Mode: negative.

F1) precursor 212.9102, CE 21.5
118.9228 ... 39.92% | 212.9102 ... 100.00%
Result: Likely inorganic or metal-containing ion. Estimated probability 0.80. tR 396 s.

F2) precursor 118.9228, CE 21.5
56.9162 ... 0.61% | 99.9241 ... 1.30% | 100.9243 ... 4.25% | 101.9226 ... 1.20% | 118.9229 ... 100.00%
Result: Likely inorganic or metal-containing ion. Estimated probability 0.80. tR 397 s.

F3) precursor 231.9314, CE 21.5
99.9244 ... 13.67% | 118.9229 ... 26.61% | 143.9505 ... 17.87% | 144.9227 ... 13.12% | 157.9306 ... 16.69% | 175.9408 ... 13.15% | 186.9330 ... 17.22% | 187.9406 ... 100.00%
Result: Likely inorganic or metal-containing ion. Estimated probability 0.80. tR 397 s.

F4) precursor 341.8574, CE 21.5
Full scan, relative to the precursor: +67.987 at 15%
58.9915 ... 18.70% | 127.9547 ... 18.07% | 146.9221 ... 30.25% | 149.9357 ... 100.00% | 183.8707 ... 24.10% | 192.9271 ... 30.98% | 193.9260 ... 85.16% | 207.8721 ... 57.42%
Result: Likely inorganic or metal-containing ion. Estimated probability 0.80. tR 397 s.

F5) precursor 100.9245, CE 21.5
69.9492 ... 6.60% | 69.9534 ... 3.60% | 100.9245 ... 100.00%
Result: Likely inorganic or metal-containing ion. This scan alone may not settle the call. Estimated probability 0.78. The spectrum may be mixed. tR 398 s.

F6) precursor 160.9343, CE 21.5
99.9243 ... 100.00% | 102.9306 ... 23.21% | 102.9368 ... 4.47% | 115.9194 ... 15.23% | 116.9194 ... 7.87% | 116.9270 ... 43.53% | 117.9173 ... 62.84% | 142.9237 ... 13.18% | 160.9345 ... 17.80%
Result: Likely inorganic or metal-containing ion. Estimated probability 0.80. The spectrum may be mixed. tR 398 s.

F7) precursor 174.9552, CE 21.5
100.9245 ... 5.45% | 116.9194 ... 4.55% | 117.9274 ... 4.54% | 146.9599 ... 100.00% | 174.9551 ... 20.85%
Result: Likely inorganic or metal-containing ion. Estimated probability 0.80. tR 399 s.

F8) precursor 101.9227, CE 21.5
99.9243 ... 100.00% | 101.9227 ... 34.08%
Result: Likely inorganic or metal-containing ion. This scan alone may not settle the call. Estimated probability 0.78. The spectrum may be mixed. tR 400 s.

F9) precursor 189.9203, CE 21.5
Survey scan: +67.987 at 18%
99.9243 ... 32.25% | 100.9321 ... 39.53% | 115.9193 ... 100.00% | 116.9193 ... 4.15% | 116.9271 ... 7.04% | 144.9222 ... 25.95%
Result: Likely inorganic or metal-containing ion. Estimated probability 0.80. tR 401 s.

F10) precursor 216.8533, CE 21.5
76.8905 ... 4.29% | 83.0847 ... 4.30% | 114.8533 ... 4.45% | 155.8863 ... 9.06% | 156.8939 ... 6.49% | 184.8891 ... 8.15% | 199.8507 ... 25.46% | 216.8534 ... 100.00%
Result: Likely inorganic or metal-containing ion. Estimated probability 0.80. tR 402 s.

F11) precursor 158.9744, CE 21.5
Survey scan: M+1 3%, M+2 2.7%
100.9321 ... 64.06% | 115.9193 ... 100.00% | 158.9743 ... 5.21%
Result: Likely inorganic or metal-containing ion. Estimated probability 0.80. tR 402 s.

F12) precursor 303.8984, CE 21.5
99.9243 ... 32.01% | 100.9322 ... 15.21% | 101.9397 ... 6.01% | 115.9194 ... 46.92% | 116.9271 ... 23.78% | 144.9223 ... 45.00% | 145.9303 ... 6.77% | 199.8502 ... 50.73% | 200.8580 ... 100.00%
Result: Likely inorganic or metal-containing ion. Estimated probability 0.80. tR 402 s.

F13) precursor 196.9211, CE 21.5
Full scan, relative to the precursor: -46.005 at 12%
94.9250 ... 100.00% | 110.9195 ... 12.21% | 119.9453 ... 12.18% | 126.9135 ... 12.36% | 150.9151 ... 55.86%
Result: Likely inorganic or metal-containing ion. Estimated probability 0.65. tR 403 s.

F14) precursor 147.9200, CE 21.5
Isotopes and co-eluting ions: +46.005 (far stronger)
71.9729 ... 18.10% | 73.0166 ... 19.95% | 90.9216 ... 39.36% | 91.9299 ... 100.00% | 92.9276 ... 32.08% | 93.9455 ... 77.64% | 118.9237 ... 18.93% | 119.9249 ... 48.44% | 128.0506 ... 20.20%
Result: Likely inorganic or metal-containing ion. Estimated probability 0.80. tR 403 s.

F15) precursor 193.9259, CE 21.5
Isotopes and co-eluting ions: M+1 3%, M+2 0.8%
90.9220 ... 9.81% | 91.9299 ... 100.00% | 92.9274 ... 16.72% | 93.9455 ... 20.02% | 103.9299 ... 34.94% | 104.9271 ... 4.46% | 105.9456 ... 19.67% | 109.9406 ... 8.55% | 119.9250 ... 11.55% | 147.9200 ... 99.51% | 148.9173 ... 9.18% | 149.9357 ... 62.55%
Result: Likely inorganic or metal-containing ion. Estimated probability 0.80. tR 404 s.

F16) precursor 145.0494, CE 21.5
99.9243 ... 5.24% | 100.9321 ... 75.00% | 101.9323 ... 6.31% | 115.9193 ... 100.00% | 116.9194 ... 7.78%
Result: Likely inorganic or metal-containing ion. Estimated probability 0.80. The spectrum may be mixed. tR 404 s.

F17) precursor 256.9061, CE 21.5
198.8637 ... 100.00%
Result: Likely inorganic or metal-containing ion. This scan alone may not settle the call. Estimated probability 0.78. tR 405 s.

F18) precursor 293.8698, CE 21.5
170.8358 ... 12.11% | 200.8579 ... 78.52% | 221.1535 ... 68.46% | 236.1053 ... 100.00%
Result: Likely inorganic or metal-containing ion. Estimated probability 0.80. The spectrum may be mixed. tR 405 s.

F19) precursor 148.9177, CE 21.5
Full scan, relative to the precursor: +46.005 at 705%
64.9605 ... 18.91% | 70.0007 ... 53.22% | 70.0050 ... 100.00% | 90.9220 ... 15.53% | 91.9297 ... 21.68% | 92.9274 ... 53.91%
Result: Likely inorganic or metal-containing ion. This scan alone may not settle the call. Estimated probability 0.78. tR 406 s.

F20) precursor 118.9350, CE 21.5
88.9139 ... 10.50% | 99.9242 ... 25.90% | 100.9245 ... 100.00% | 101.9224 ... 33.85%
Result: Likely inorganic or metal-containing ion. This scan alone may not settle the call. Estimated probability 0.78. The spectrum may be mixed. tR 407 s.

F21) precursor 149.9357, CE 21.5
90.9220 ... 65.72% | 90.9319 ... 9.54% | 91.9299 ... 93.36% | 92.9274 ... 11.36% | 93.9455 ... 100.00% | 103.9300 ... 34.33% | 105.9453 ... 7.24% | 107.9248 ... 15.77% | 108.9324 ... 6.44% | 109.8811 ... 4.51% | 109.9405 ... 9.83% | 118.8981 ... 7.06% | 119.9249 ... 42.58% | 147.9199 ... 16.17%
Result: Likely inorganic or metal-containing ion. Estimated probability 0.80. tR 407 s.

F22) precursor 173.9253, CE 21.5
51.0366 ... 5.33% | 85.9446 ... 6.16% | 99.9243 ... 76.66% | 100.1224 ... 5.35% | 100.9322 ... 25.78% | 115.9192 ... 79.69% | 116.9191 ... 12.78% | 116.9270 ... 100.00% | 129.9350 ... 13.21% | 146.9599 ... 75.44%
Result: Likely inorganic or metal-containing ion. Estimated probability 0.80. tR 408 s.

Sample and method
Species: Solanum lycopersicum
Mass spectrometer: Thermo Q Exactive Plus Orbitrap
Strain: Moneymaker
Material: roots
Treatment: control (no waterlogging)
Method: C30 reversed phase, negative mode
Extract: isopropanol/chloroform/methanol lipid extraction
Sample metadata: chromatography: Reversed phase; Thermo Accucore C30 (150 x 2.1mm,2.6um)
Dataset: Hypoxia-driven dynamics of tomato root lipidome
